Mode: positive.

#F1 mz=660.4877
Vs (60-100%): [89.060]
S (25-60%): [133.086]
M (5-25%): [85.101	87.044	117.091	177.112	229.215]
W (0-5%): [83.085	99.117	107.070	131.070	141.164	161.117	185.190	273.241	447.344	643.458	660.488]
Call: Tentatively CCCCCCCCCCOCCOCCOCCOCCOCCOCCOCCOCCOCCOCCOCCO or a related isomer (C32H66O12, [M+NH4]+). Class: Organooxygen compounds. Confidence 0.59. Retention 305 s.
Possible structures for C32H66O12 [M+NH4]+ (probability): CCCCCCCCCCOCCOCCOCCOCCOCCOCCOCCOCCOCCOCCOCCO: 59% | not listed: 41%
Fragment ions: 85.101 C6H13+ | 87.044 C4H7O2+ | 89.060 C4H9O2+ | 117.091 C6H13O2+ | 133.086 C6H13O3+ | 177.112 C8H17O4+ | 229.215 C14H29O2+ | 660.488 C32H70NO12+ (precursor)

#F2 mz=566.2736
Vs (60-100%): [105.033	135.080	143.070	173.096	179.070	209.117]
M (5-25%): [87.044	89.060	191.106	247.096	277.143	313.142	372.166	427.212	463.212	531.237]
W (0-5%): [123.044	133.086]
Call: Ion formula probably C30H41NNaO8+. This ion alone may not settle the call. Confidence 0.74. Retention 319 s.
Fragment ions: 87.044 C4H7O2+ | 105.033 C7H5O+ | 135.080 C9H11O+ | 143.070 C7H11O3+ | 173.096 C12H13O+ | 179.070 C10H11O3+ | 191.106 C12H15O2+ | 209.117 C12H17O3+ | 247.096 C14H15O4+ | 277.143 C16H21O4+ | 372.166 C17H26NO8+ loss of C13H15Na | 427.212 C25H31O6+ loss of C5H10NNaO2 | 463.212 C28H31O6+ loss of C2H10NNaO2

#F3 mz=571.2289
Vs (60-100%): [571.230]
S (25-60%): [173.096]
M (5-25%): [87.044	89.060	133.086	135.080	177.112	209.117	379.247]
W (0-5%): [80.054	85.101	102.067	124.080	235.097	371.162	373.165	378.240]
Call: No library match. Candidate ion formulas, none certain: C27H40O11P+ 0.67. If right, neutral C27H39O11P, [M+H]+. Under C27H40O11P+: peaks explained: 379.247 C22H35O5+, 373.165 C21H25O6+, 371.162 C18H28O6P+, 235.097 C13H15O4+, 209.117 C12H17O3+, 177.112 C8H17O4+, 173.096 C12H13O+, 135.080 C9H11O+, 133.086 C6H13O3+, 89.060 C4H9O2+, 87.044 C4H7O2+, 85.101 C6H13+. Retention 319 s.

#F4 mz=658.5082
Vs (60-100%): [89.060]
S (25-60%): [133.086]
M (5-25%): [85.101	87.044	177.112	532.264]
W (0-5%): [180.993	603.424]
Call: Tentatively C13-Alcohol-10-ethoxylate, CCCCCCCCCCCCCOCCOCCOCCOCCOCCOCCOCCOCCOCCOCCO or a related isomer (C33H68O11, [M+NH4]+). Confidence 0.52. Retention 362 s.
Possible structures for C33H68O11 [M+NH4]+ (probability): C13-Alcohol-10-ethoxylate, CCCCCCCCCCCCCOCCOCCOCCOCCOCCOCCOCCOCCOCCOCCO: 41% | CC(C)CCCCCCCCCCOCCOCCOCCOCCOCCOCCOCCOCCOCCOCCO: 5% | not listed: 54%
Fragment ions: 85.101 C6H13+ | 87.044 C4H7O2+ | 89.060 C4H9O2+ | 133.086 C6H13O3+ | 177.112 C8H17O4+

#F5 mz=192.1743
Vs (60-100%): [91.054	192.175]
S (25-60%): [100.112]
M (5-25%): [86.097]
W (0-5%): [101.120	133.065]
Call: Tentatively Benzyl-triethylammonium, CC[N+](CC)(CC)Cc1ccccc1 or a related isomer (C13H22N, [M]+). Confidence 0.68. Retention 387 s.
Possible structures for C13H22N [M]+ (probability): Benzyl-triethylammonium, CC[N+](CC)(CC)Cc1ccccc1: 37% | not listed: 63%
Fragment ions: 86.097 C5H12N+ loss of C8H10 | 91.054 C7H7+ loss of C6H15N | 100.112 C6H14N+ loss of C7H8 | 192.175 C13H22N+ (precursor)

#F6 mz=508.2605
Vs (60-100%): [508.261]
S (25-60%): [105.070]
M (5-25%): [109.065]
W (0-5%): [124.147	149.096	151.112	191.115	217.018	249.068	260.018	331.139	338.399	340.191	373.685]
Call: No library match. No formula scored well. By mass alone: 149.096 C10H13O+, 109.065 C7H9O+, 105.070 C8H9+. Retention 454 s.

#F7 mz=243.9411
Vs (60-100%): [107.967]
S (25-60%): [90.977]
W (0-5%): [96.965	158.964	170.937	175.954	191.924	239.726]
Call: Reads as inorganic or metal-containing ion. Confidence 0.80. Retention 549 s.

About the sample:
Source: Homo sapiens
Instrument: Q Exactive
Preparation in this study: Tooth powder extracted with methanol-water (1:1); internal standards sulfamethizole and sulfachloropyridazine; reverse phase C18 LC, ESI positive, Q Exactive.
Material: tooth powder
Extract: methanol-water (1:1)
Clinical group: no disease reported
Method: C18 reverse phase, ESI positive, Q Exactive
Data set: phase2 1000 teeth
Repository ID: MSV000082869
